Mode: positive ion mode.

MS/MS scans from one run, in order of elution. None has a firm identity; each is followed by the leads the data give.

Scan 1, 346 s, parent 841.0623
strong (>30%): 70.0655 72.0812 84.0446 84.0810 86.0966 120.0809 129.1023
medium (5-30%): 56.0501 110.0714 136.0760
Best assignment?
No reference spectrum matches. No formula scored well. Fragments with one fitting formula: 136.0760 C8H10NO+, 129.1023 C6H13N2O+, 120.0809 C8H10N+, 110.0714 C5H8N3+, 86.0966 C5H12N+, 84.0810 C5H10N+, 84.0446 C4H6NO+, 72.0812 C4H10N+, 70.0655 C4H8N+, 56.0501 C3H6N+. Commonly read as 136.0760 (tyrosine immonium), 120.0809 (phenylalanine immonium), 110.0714 (histidine immonium), though other structures fit.

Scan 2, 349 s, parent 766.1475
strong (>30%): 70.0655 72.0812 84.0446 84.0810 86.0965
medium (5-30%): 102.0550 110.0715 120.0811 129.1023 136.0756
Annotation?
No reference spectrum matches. No formula scored well. Fragments with one fitting formula: 129.1023 C6H13N2O+, 120.0811 C8H10N+, 102.0550 C4H8NO2+, 86.0965 C5H12N+, 84.0810 C5H10N+, 84.0446 C4H6NO+, 72.0812 C4H10N+, 70.0655 C4H8N+. Commonly read as 120.0811 (phenylalanine immonium), 86.0965 (leucine or isoleucine immonium), 84.0810 (lysine or pipecolate immonium), though other structures fit.

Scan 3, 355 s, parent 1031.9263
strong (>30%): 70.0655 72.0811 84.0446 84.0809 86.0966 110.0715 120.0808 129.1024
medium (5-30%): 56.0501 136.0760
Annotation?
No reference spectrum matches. No formula scored well. Fragments with one fitting formula: 136.0760 C8H10NO+, 129.1024 C6H13N2O+, 120.0808 C8H10N+, 110.0715 C5H8N3+, 86.0966 C5H12N+, 84.0809 C5H10N+, 84.0446 C4H6NO+, 72.0811 C4H10N+, 70.0655 C4H8N+, 56.0501 C3H6N+. Commonly read as 136.0760 (tyrosine immonium), 120.0808 (phenylalanine immonium), 110.0715 (histidine immonium), though other structures fit.

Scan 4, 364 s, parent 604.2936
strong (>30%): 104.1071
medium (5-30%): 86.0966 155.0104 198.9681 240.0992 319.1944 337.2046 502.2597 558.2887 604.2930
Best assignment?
Ion formula probably C28H46NO13+. The call may need more than this one scan. Confidence 0.58.
Annotated peaks: 319.1944 C22H25NO+• | 558.2887 C27H44NO11+ (CH2O2 lost) | 604.2930 C28H46NO13+ precursor

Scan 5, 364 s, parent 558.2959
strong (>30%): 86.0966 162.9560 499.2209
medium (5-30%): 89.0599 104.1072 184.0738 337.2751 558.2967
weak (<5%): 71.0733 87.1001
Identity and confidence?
Likely formula C26H50NO7P ([M+K]+, ion C26H50KNO7P+). Confidence 0.74.
Annotated peaks: 86.0966 C5H12N+ | 104.1072 C5H14NO+ | 162.9560 C2H5KO4P+ | 337.2751 C21H37O3+ | 499.2209 C23H41KO7P+ (C3H9N lost) | 558.2967 C26H50KNO7P+ precursor

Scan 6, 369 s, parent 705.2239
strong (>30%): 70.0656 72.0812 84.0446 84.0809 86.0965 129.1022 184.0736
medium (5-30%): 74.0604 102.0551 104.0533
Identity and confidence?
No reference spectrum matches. No formula scored well. Fragments with one fitting formula: 102.0551 C4H8NO2+, 86.0965 C5H12N+, 84.0809 C5H10N+, 84.0446 C4H6NO+, 74.0604 C3H8NO+, 72.0812 C4H10N+, 70.0656 C4H8N+. Commonly read as 84.0809 (lysine or pipecolate immonium), 84.0446 (glutamate or glutamine fragment), 70.0656 (proline immonium), though other structures fit.

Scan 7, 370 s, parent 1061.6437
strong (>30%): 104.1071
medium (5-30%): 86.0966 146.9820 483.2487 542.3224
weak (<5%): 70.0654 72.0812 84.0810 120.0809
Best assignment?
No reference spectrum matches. No formula scored well. Fragments with one fitting formula: 104.1071 C5H14NO+, 86.0966 C5H12N+. Commonly read as 104.1071 (choline), 86.0966 (leucine or isoleucine immonium), though other structures fit.

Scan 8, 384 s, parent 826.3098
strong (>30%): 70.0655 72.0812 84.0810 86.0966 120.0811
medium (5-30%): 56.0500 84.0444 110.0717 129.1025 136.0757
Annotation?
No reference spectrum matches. No formula scored well. Fragments with one fitting formula: 129.1025 C6H13N2O+, 120.0811 C8H10N+, 86.0966 C5H12N+, 84.0810 C5H10N+, 84.0444 C4H6NO+, 72.0812 C4H10N+, 70.0655 C4H8N+, 56.0500 C3H6N+. Commonly read as 120.0811 (phenylalanine immonium), 86.0966 (leucine or isoleucine immonium), 84.0810 (lysine or pipecolate immonium), though other structures fit.

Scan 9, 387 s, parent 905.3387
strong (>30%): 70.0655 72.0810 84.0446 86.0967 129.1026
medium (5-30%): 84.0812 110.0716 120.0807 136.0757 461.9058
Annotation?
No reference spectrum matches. No formula scored well. Fragments with one fitting formula: 129.1026 C6H13N2O+, 120.0807 C8H10N+, 86.0967 C5H12N+, 84.0812 C5H10N+, 84.0446 C4H6NO+, 72.0810 C4H10N+, 70.0655 C4H8N+. Commonly read as 120.0807 (phenylalanine immonium), 86.0967 (leucine or isoleucine immonium), 84.0446 (glutamate or glutamine fragment), though other structures fit.

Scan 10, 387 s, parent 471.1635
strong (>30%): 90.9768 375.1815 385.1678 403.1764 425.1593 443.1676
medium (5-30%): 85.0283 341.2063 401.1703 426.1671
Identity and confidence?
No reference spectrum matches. Formula candidates: C24H24N4NaO5+ 0.18. Losses from the precursor: CO to 443.1676, CH2O2 to 425.1593. Fragments with one fitting formula: 85.0283 C4H5O2+.

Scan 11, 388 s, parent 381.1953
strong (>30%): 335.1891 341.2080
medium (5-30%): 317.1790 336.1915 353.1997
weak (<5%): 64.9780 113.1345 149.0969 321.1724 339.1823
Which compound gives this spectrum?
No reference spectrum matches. No formula scored well. Losses from the precursor: CO to 353.1997, CH2O2 to 335.1891, CH2O2 + H2O to 317.1790.

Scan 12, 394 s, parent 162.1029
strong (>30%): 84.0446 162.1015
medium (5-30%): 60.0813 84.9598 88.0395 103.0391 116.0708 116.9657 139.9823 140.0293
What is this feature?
Composition C9H12N3+; not identified further. A better scan would help confirm this.

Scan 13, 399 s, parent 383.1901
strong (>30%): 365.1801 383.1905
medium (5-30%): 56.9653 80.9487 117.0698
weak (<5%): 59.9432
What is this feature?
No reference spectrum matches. Formula candidates: C16H31O10+ 0.63. Top candidate: [M+H]+ of C16H30O10. Assuming C16H31O10+: main product ions: 365.1801 C16H29O9+, 117.0698 C9H9+. Losses from the precursor: H2O to 365.1801.

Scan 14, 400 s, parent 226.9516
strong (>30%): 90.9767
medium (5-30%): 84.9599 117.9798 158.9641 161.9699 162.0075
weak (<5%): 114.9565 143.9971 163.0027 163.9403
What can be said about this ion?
Likely inorganic or metal-containing ion. Confidence 0.80.

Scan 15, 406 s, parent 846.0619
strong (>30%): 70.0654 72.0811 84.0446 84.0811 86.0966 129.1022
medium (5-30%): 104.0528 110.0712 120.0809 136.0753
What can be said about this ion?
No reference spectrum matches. No formula scored well. Fragments with one fitting formula: 120.0809 C8H10N+, 110.0712 C5H8N3+, 86.0966 C5H12N+, 84.0811 C5H10N+, 84.0446 C4H6NO+, 72.0811 C4H10N+, 70.0654 C4H8N+. Commonly read as 86.0966 (leucine or isoleucine immonium), 84.0811 (lysine or pipecolate immonium), 84.0446 (glutamate or glutamine fragment), though other structures fit.

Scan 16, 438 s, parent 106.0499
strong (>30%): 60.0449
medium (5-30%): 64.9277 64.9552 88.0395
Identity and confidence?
[M+H]+ of C3H7NO3; a weak lead is SERINE, NC(CO)C(=O)O or something close to it. Confidence 0.64.
Annotated peaks: 60.0449 C2H6NO+ (CH2O2 lost) | 88.0395 C3H6NO2+ (H2O lost)
Possible structures for C3H7NO3 [M+H]+ (probability): 0.41 SERINE, NC(CO)C(=O)O | 0.59 something else

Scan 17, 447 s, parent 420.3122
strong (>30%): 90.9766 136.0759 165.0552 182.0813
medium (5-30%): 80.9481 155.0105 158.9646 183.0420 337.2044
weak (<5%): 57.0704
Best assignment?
[M+H]+ of C25H41NO4; probably Tyr-C16:0, CCCCCCCCCCCCCCCC(=O)NC(Cc1ccc(O)cc1)C(=O)O or a near isomer. Likely class: Carboxylic acids and derivatives. Confidence 0.78.
Annotated peaks: 57.0704 C4H9+ | 136.0759 C8H10NO+ | 165.0552 C9H9O3+ | 182.0813 C9H12NO3+
Possible structures for C25H41NO4 [M+H]+ (probability): 0.78 Tyr-C16:0, CCCCCCCCCCCCCCCC(=O)NC(Cc1ccc(O)cc1)C(=O)O | 0.22 something else

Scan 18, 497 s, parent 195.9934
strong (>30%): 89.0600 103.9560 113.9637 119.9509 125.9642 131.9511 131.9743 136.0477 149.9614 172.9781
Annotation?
Likely inorganic or metal-containing ion. Confidence 0.80.

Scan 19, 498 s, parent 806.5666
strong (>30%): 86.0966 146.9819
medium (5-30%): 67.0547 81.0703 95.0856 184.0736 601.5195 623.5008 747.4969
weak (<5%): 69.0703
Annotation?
Likely formula C44H82NO8P ([M+Na]+, ion C44H82NNaO8P+). Confidence 0.83.
Annotated peaks: 67.0547 C5H7+ | 81.0703 C6H9+ | 86.0966 C5H12N+ | 95.0856 C7H11+ | 146.9819 C2H5NaO4P+ | 747.4969 C41H73NaO8P+ (C3H9N lost)

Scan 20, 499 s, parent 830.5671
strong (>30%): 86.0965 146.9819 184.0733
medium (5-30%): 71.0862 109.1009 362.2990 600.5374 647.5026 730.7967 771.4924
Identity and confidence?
Likely formula C46H82NO8P ([M+Na]+, ion C46H82NNaO8P+). Confidence 0.88.
Annotated peaks: 71.0862 C5H11+ | 86.0965 C5H12N+ | 109.1009 C8H13+ | 146.9819 C2H5NaO4P+ | 771.4924 C43H73NaO8P+ (C3H9N lost)

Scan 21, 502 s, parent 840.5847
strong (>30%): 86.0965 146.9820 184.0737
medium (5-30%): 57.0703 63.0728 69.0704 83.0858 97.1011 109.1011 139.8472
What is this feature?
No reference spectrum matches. No formula scored well. Fragments with one fitting formula: 109.1011 C8H13+, 97.1011 C7H13+, 86.0965 C5H12N+, 83.0858 C6H11+, 69.0704 C5H9+, 57.0703 C4H9+.

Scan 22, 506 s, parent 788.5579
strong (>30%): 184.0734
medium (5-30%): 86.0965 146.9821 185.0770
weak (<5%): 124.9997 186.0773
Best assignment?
Ion formula probably C44H80NNaO7P+. Confidence 0.89.
Annotated peaks: 86.0965 C5H12N+ | 146.9821 C2H5NaO4P+

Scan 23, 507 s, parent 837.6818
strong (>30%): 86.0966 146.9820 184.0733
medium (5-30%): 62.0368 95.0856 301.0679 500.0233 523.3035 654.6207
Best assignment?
Ion formula probably C47H95N2NaO6P+. Confidence 0.65.
Annotated peaks: 86.0966 C5H12N+ | 95.0856 C7H11+ | 146.9820 C2H5NaO4P+ | 654.6207 C44H80NO2+

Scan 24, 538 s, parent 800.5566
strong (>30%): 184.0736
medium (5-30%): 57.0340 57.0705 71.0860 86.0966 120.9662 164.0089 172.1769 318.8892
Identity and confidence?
Ion formula probably C45H80NNaO7P+. Another ion of the same compound would help confirm this. Confidence 0.88.
Annotated peaks: 57.0340 C3H5O+ | 57.0705 C4H9+ | 71.0860 C5H11+ | 86.0966 C5H12N+ | 164.0089 C2H8NNaO4P+

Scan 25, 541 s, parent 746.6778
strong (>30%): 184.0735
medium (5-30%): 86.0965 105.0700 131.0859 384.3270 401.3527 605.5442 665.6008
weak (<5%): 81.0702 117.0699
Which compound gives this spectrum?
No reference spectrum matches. No formula scored well. Fragments with one fitting formula: 131.0859 C10H11+, 105.0700 C8H9+, 86.0965 C5H12N+.
